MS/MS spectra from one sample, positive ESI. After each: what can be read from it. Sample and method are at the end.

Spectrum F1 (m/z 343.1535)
104.998/5%
105.031/11%
162.802/3%
163.075/100% [C10H11O2+]
164.039/7%
164.080/26%
278.998/9%
322.146/5%
341.246/6%
341.273/8%
Annotation: [M+H]+ of C20H22O5; best candidate, uncertain: Di(propylene glycol) dibenzoate, CC(COCC(C)OC(=O)c1ccccc1)OC(=O)c1ccccc1. A better scan would help confirm this. Elutes at 525 s.
Ranked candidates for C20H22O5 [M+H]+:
Di(propylene glycol) dibenzoate, CC(COCC(C)OC(=O)c1ccccc1)OC(=O)c1ccccc1, p=0.66
2-(2-benzoyloxypropoxy)propyl benzoate, CC(COC(=O)c1ccccc1)OCC(C)OC(=O)c1ccccc1, p=0.04
none of these, p=0.30

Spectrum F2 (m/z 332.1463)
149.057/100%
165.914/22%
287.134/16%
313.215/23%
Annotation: Ion formula C18H22NO5+; adduct and structure open. A better scan would help confirm this. Some main peaks are unassigned, so the spectrum may be mixed. Elutes at 530 s.

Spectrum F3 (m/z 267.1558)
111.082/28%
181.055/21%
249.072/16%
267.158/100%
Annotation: Ion formula probably C15H23O4+. A better scan would help confirm this. Elutes at 472 s.

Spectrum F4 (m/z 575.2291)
173.085/9%
233.060/9% [C16H9O2+]
261.105/35%
262.116/9%
337.066/34% [C17H14NaO6+]
337.107/48%
338.107/12%
339.104/8%
351.897/6%
365.077/11%
365.137/100%
366.088/9%
366.145/31%
367.137/9%
Annotation: C31H36NaO9+; most likely C31H36O9 as [M+Na]+. No structure assigned. A better scan would help confirm this. Elutes at 471 s.

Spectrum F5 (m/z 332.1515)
105.034/37% [C7H5O+]
149.061/100% [C9H9O2+]
277.120/21%
284.911/16%
Annotation: Ion formula C18H22NO5+; adduct and structure open. A better scan would help confirm this. Elutes at 565 s.
Ranked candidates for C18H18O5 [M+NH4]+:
Diethylene glycol dibenzoate, O=C(OCCOCCOC(=O)c1ccccc1)c1ccccc1, p=0.30
none of these, p=0.70

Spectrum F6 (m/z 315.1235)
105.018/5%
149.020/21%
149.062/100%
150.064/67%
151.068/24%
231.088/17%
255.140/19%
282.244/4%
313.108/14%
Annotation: Ion formula probably C18H19O5+. A better scan would help confirm this. Some main peaks are unassigned, so the spectrum may be mixed. Elutes at 554 s.

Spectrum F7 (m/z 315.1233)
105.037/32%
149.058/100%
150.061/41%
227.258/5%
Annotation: Ion formula C18H19O5+; adduct and structure open. A better scan would help confirm this. Some main peaks are unassigned, so the spectrum may be mixed. Elutes at 521 s.

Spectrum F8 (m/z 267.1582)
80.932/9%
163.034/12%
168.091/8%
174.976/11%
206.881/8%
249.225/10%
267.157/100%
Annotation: Ion formula probably C15H23O4+. A better scan would help confirm this. Elutes at 496 s.

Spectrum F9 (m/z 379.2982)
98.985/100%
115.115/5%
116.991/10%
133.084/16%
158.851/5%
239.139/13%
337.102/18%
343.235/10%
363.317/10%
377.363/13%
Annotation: Tentative formulas, best first: C20H44O4P+, score 0.53. Top candidate: [M+H]+ of C20H43O4P. Under C20H44O4P+: peaks explained: 239.139 C10H24O4P+, 98.985 H4O4P+. Elutes at 495 s.

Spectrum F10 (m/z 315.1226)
85.101/16% [C6H13+]
105.037/19%
149.038/28%
149.060/100% [C9H9O2+ from *CCOC(=O)c1ccccc1]
150.049/13%
196.135/12%
227.170/6%
299.253/20%
313.230/13%
Annotation: Likely Diethylene glycol dibenzoate, O=C(OCCOCCOC(=O)c1ccccc1)c1ccccc1 (C18H18O5, [M+H]+). Elutes at 552 s.
Ranked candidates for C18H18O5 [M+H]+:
Diethylene glycol dibenzoate, O=C(OCCOCCOC(=O)c1ccccc1)c1ccccc1, p=0.82
none of these, p=0.18

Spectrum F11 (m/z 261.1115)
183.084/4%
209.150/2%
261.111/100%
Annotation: Ion formula probably C15H17O4+. A better scan would help confirm this. Elutes at 522 s.

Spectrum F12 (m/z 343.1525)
105.032/16% [C7H5O+]
163.033/5%
163.077/100% [C10H11O2+]
164.078/15%
225.099/4%
314.192/3%
341.263/4%
Annotation: [M+H]+ of C20H22O5; best candidate, uncertain: Di(propylene glycol) dibenzoate, CC(COCC(C)OC(=O)c1ccccc1)OC(=O)c1ccccc1. Likely class: Benzene and substituted derivatives. Elutes at 491 s.
Ranked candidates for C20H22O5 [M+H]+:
Di(propylene glycol) dibenzoate, CC(COCC(C)OC(=O)c1ccccc1)OC(=O)c1ccccc1, p=0.61
2-(2-benzoyloxypropoxy)propyl benzoate, CC(COC(=O)c1ccccc1)OCC(C)OC(=O)c1ccccc1, p=0.11
3-(3-benzoyloxypropoxy)propyl benzoate, O=C(OCCCOCCCOC(=O)c1ccccc1)c1ccccc1, p=0.10
2-(1-benzoyloxypropan-2-yloxy)propyl benzoate, CC(COC(=O)c1ccccc1)OC(C)COC(=O)c1ccccc1, p=0.09
none of these, p=0.09

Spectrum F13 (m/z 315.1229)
104.999/7%
105.014/6%
149.041/23%
149.060/100% [C9H9O2+ from *CCOC(=O)c1ccccc1]
150.066/6%
194.111/8%
211.211/2%
257.922/3%
277.202/6%
313.177/12%
313.234/4%
Annotation: Likely Diethylene glycol dibenzoate, O=C(OCCOCCOC(=O)c1ccccc1)c1ccccc1 (C18H18O5, [M+H]+). A better scan would help confirm this. Elutes at 487 s.
Ranked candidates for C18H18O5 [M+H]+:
Diethylene glycol dibenzoate, O=C(OCCOCCOC(=O)c1ccccc1)c1ccccc1, p=0.87
none of these, p=0.13

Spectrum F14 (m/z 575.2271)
211.139/11%
233.025/14%
261.112/43%
329.074/9%
337.013/9%
337.051/12% [C13H14NaO9+]
337.096/56%
338.103/25%
365.034/11%
365.084/10%
365.135/100%
366.140/28%
367.132/8%
443.288/8%
Annotation: C31H36NaO9+; most likely C31H36O9 as [M+Na]+. No structure assigned. A better scan would help confirm this. Elutes at 469 s.

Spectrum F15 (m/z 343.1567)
105.032/18% [C7H5O+]
105.135/4%
163.077/100% [C10H11O2+]
163.951/2%
164.082/13%
186.878/2%
203.047/5%
321.003/4%
341.049/4%
341.255/7%
Annotation: [M+H]+ of C20H22O5; best candidate, uncertain: Di(propylene glycol) dibenzoate, CC(COCC(C)OC(=O)c1ccccc1)OC(=O)c1ccccc1. A better scan would help confirm this. Elutes at 557 s.
Ranked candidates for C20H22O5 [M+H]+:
Di(propylene glycol) dibenzoate, CC(COCC(C)OC(=O)c1ccccc1)OC(=O)c1ccccc1, p=0.53
2-(2-benzoyloxypropoxy)propyl benzoate, CC(COC(=O)c1ccccc1)OCC(C)OC(=O)c1ccccc1, p=0.09
3-(3-benzoyloxypropoxy)propyl benzoate, O=C(OCCCOCCCOC(=O)c1ccccc1)c1ccccc1, p=0.08
2-(1-benzoyloxypropan-2-yloxy)propyl benzoate, CC(COC(=O)c1ccccc1)OC(C)COC(=O)c1ccccc1, p=0.07
none of these, p=0.23

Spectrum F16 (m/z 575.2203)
233.044/8%
243.100/12%
259.097/9%
261.110/42%
262.115/11%
313.142/8%
337.103/81%
338.078/10%
339.109/7%
365.083/26%
365.133/100% [C20H22NaO5+]
366.140/37%
375.066/11% [C16H16NaO9+]
521.255/10%
Annotation: C31H36NaO9+; most likely C31H36O9 as [M+Na]+. No structure assigned. Elutes at 470 s.

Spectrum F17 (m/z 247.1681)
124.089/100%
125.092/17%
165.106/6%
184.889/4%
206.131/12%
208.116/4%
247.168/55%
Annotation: Ion formula probably C12H19N6+. A better scan would help confirm this. Some main peaks are unassigned, so the spectrum may be mixed. Elutes at 500 s.

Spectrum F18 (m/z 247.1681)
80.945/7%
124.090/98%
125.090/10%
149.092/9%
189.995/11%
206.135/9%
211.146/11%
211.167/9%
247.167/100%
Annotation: Ion formula probably C16H23O2+. Elutes at 466 s.

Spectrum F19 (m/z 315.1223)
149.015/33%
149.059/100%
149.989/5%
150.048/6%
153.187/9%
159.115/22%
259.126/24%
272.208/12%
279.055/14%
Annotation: Ion formula probably C18H19O5+. A better scan would help confirm this. Elutes at 553 s.

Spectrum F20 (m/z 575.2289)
232.990/10%
233.077/12% [C11H14NaO4+]
259.051/9%
261.103/31%
329.952/7%
337.038/12%
337.071/19%
337.108/68%
338.111/24%
339.108/10%
339.135/7%
365.134/100% [C20H22NaO5+]
366.125/10%
534.991/7%
Annotation: Ion formula probably C31H36NaO9+. A better scan would help confirm this. Elutes at 482 s.

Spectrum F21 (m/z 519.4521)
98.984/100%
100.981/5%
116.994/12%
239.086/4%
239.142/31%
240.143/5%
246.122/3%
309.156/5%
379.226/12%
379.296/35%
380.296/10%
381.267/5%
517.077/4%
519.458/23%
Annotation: Tentative formulas, best first: C30H64O4P+, score 0.14. Elutes at 568 s.

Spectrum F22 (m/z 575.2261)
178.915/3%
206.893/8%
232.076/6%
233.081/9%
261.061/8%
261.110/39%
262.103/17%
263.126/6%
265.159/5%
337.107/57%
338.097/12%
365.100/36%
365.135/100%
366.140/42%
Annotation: C31H36NaO9+; most likely C31H36O9 as [M+Na]+. No structure assigned. Elutes at 463 s.

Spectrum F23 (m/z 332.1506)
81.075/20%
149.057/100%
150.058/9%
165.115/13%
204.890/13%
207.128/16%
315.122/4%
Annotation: Ion formula probably C18H22NO5+. A better scan would help confirm this. Some main peaks are unassigned, so the spectrum may be mixed. Elutes at 501 s.

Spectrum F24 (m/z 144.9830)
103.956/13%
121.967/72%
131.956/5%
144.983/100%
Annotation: Ion formula C5H2N2NaS+; adduct and structure open. A better scan would help confirm this. Elutes at 565 s.

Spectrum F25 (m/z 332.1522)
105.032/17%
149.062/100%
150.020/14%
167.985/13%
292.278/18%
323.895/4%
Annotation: Ion formula probably C18H22NO5+. A better scan would help confirm this. Some main peaks are unassigned, so the spectrum may be mixed. Elutes at 513 s.

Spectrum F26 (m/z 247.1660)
124.088/100% [C6H10N3+]
148.084/16%
175.144/13%
189.098/16%
206.131/11%
238.243/5%
247.166/91% [C12H19N6+ precursor]
Annotation: Ion formula probably C12H19N6+. A better scan would help confirm this. Elutes at 499 s.

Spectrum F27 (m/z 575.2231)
249.145/13% [C13H22NaO3+]
259.110/11%
260.088/8%
261.108/38% [C13H18NaO4+]
262.105/11%
337.049/13% [C13H14NaO9+]
337.103/68% [C18H18NaO5+]
338.109/16%
339.111/9% [C16H19O8+]
348.367/8%
365.130/100%
366.146/35%
539.171/14%
573.463/9%
Annotation: C31H36NaO9+; most likely C31H36O9 as [M+Na]+. No structure assigned. Elutes at 491 s.

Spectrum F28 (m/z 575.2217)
174.046/8%
225.154/10%
233.082/20% [C13H13O4+]
257.080/11%
261.110/57%
262.115/9%
337.106/74%
338.115/33%
339.122/11%
365.089/17% [C17H17O9+]
365.131/100%
366.145/38%
367.136/22%
446.982/9%
Annotation: C31H36NaO9+; most likely C31H36O9 as [M+Na]+. No structure assigned. Elutes at 474 s.

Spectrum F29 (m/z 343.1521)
82.948/13%
105.021/11%
163.006/9%
163.021/12%
163.075/100% [C10H11O2+ from *CC(C)OC(=O)c1ccccc1]
164.078/16%
242.089/13%
323.289/13%
341.181/8%
341.262/7%
Annotation: Likely Di(propylene glycol) dibenzoate, CC(COCC(C)OC(=O)c1ccccc1)OC(=O)c1ccccc1 (C20H22O5, [M+H]+). Elutes at 558 s.
Ranked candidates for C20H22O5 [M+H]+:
Di(propylene glycol) dibenzoate, CC(COCC(C)OC(=O)c1ccccc1)OC(=O)c1ccccc1, p=0.79
none of these, p=0.21

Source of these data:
Mass spectrometer: maXis
Study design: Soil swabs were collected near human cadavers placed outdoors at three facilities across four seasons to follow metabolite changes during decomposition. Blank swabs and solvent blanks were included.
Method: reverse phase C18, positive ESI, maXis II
Run type: blank
Study: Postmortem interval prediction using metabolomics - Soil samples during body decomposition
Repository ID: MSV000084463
